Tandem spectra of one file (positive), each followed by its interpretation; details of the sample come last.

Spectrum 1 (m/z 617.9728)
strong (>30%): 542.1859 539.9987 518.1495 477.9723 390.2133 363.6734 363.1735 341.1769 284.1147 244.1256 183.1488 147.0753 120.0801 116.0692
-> By mass alone: 147.0753 C5H11N2O3+, 116.0692 C5H10NO2+. It comes off at 4.7 min.

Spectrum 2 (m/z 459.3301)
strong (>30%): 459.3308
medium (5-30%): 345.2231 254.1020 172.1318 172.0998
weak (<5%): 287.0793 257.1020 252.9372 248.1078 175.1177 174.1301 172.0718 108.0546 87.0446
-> By mass alone: 87.0446 C4H7O2+. It comes off at 7.1 min.

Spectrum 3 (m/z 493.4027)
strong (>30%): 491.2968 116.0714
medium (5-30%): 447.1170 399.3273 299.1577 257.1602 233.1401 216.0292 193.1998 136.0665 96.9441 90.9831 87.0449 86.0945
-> By mass alone: 116.0714 C5H10NO2+, 87.0449 C4H7O2+. It comes off at 8.6 min.

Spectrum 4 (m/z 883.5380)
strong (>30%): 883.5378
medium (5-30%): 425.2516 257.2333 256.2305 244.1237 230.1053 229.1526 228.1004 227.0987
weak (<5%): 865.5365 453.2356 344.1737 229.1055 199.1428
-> Unknown. It comes off at 4.6 min.

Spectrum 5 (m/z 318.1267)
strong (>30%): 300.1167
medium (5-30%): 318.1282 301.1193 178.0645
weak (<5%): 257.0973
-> Neutral losses: H2O to 300.1167. Ranked ion formulas (unconfirmed): C16H17FN3O3+ (score 0.53, explains 77%). The first would be C16H16FN3O3 as [M+H]+. It comes off at 4.2 min.

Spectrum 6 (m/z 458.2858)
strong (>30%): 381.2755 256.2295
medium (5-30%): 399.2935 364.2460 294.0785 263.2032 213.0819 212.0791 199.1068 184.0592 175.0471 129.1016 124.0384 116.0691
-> By mass alone: 116.0691 C5H10NO2+. It comes off at 4.5 min.

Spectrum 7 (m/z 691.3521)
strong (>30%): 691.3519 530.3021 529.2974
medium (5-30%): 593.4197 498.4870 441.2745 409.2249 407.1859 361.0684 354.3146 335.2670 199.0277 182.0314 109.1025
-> Neutral losses: C6H10O5 to 529.2974. By mass alone: 109.1025 C8H13+. It comes off at 6.7 min.

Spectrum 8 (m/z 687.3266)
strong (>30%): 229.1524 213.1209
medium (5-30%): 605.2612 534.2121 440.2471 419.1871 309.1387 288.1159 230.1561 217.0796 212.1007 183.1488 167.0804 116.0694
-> By mass alone: 116.0694 C5H10NO2+. It comes off at 3.9 min.

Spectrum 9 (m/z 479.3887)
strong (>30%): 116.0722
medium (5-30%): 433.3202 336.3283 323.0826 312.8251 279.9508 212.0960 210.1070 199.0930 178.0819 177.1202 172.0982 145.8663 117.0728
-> By mass alone: 116.0722 C5H10NO2+. It comes off at 8.4 min.

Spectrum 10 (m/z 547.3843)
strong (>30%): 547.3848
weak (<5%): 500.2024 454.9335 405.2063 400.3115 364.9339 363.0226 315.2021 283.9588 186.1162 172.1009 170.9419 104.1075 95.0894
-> Best ion formula, uncertain: C27H56NaO9+. Another ion of the same compound would help confirm this. It comes off at 7.0 min.

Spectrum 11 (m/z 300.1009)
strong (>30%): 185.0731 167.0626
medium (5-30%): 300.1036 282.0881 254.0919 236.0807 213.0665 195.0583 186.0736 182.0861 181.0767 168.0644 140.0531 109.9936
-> Best ion formula, uncertain: C15H14N3O4+. A better scan would help confirm this. Confidence 0.63. It comes off at 4.4 min.
Annotated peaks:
m/z 282.0881 C15H12N3O3+ loss of H2O
m/z 254.0919 C14H12N3O2+ loss of CH2O2
m/z 236.0807 C14H10N3O+ loss of CH2O2 + H2O
m/z 213.0665 C12H9N2O2+ loss of C3H5NO2
m/z 185.0731 C11H9N2O+
m/z 181.0767 C12H9N2+

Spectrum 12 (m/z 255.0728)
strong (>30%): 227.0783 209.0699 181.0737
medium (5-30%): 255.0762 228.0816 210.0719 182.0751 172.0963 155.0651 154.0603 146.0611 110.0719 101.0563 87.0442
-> Neutral losses: CO to 227.0783, C2H2O3 to 181.0737. By mass alone: 87.0442 C4H7O2+. It comes off at 4.8 min.

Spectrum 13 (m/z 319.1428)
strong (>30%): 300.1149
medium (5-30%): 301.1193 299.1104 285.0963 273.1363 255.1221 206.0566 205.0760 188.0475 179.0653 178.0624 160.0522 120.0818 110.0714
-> Best ion formula, uncertain: C15H19N4O4+. A better scan would help confirm this. Some main peaks are unassigned, so the spectrum may be mixed. It comes off at 4.2 min.

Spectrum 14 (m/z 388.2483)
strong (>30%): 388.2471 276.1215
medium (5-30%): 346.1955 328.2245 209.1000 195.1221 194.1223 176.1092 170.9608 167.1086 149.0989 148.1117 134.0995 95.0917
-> Neutral losses: C2H4O2 to 328.2245. It comes off at 7.8 min.

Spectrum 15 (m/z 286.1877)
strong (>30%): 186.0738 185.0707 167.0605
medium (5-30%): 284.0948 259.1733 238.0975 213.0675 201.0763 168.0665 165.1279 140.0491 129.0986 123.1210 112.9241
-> Unassigned. It comes off at 5.0 min.

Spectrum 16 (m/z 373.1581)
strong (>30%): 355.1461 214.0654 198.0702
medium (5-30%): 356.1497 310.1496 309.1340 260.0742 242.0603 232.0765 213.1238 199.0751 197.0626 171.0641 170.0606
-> Neutral losses: H2O to 355.1461. Ranked ion formulas (unconfirmed): C20H22FN2O4+ (score 0.51, explains 96%). The first would be C20H21FN2O4 as [M+H]+. If C20H22FN2O4+: assigned ions: 355.1461 C20H20FN2O3+, 232.0765 C13H11FNO2+, 214.0654 C13H9FNO+, 198.0702 C13H9FN+, 197.0626 C10H10FO3+, 171.0641 C8H11O4+. It comes off at 4.2 min.

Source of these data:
Source given for the study: environmental samples
Acquired on: maXis
Preparation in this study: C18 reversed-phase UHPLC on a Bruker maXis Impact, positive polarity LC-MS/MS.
Material: bacterial isolate
Setting: cave
Project: Cave Bacteria Metabolic Profiling
